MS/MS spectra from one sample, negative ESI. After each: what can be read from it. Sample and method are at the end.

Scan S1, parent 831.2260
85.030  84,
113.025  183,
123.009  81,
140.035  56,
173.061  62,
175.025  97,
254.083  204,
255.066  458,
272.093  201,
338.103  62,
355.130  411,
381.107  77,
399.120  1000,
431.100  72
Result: By mass alone: 140.035 C6H6NO3-, 113.025 C5H5O3-, 85.030 C4H5O2-. Possible markers: 113.025 (hexuronic acid or hexose fragment). No formula scored well. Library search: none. Energy setting: 27.5.

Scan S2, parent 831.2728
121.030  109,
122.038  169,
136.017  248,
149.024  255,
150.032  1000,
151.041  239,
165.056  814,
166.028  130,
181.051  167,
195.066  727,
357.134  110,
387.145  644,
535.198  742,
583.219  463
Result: No formula scored well. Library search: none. Energy setting: 27.5.

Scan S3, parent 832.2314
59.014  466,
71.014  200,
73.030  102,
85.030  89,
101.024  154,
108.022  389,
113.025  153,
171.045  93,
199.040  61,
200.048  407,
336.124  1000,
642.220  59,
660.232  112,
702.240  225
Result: By mass alone: 113.025 C5H5O3-, 101.024 C4H5O3-, 85.030 C4H5O2-, 73.030 C3H5O2-, 71.014 C3H3O2-, 59.014 C2H3O2-. Possible markers: 113.025 (hexuronic acid or hexose fragment). No formula scored well. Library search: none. Energy setting: 27.5.

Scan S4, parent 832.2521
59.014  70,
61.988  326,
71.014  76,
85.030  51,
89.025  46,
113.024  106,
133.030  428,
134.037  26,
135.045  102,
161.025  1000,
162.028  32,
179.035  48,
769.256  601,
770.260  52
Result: Best ion formula, uncertain: C35H46NO22-. Energy setting: 27.5.
Fragment ions: 59.014 C2H3O2-; 71.014 C3H3O2-; 85.030 C4H5O2-; 89.025 C3H5O3-; 113.024 C5H5O3-; 133.030 C8H5O2-; 135.045 C8H7O2-; 161.025 C9H5O3-; 179.035 C9H7O4-

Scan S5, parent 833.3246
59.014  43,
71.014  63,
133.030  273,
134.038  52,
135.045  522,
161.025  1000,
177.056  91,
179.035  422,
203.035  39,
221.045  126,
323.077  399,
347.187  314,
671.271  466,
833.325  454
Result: Ion C41H53O18-, likely [M-H]- of C41H54O18; structure open. Energy setting: 27.5.
Fragment ions: 59.014 C2H3O2-; 71.014 C3H3O2-; 133.030 C8H5O2-; 135.045 C8H7O2-; 161.025 C9H5O3-; 177.056 C10H9O3-; 179.035 C9H7O4-; 221.045 C11H9O5-; 323.077 C15H15O8-; 347.187 C20H27O5-; 671.271 C35H43O13-; 833.325 C41H53O18- precursor

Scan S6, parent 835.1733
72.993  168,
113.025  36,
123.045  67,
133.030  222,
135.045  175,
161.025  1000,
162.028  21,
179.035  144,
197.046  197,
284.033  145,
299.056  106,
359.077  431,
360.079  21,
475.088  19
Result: Best ion formula, uncertain: C40H35O20-. Energy setting: 27.5.
Fragment ions: 72.993 C2HO3-; 123.045 C7H7O2-; 133.030 C8H5O2-; 135.045 C8H7O2-; 161.025 C9H5O3-; 179.035 C9H7O4-; 197.046 C9H9O5-; 284.033 C15H8O6-•; 299.056 C16H11O6-; 359.077 C18H15O8-

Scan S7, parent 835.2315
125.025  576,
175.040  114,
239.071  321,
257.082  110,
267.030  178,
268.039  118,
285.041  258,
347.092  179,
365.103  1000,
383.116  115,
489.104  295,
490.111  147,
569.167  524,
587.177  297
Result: By mass alone: 125.025 C6H5O3-. No formula scored well. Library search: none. Energy setting: 27.5.

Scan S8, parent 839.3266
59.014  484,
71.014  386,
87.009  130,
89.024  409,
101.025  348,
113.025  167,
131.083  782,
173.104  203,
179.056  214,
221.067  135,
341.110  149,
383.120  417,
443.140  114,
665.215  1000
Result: By mass alone: 173.104 C6H13N4O2-, 131.083 C5H11N2O2-, 113.025 C5H5O3-, 101.025 C4H5O3-, 89.024 C3H5O3-, 87.009 C3H3O3-, 71.014 C3H3O2-, 59.014 C2H3O2-. Possible markers: 113.025 (hexuronic acid or hexose fragment), 89.024 (lactate). No formula scored well. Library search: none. Energy setting: 27.5.

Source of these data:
Study organism: Scutellaria barbata
Instrument: Q Exactive
Project: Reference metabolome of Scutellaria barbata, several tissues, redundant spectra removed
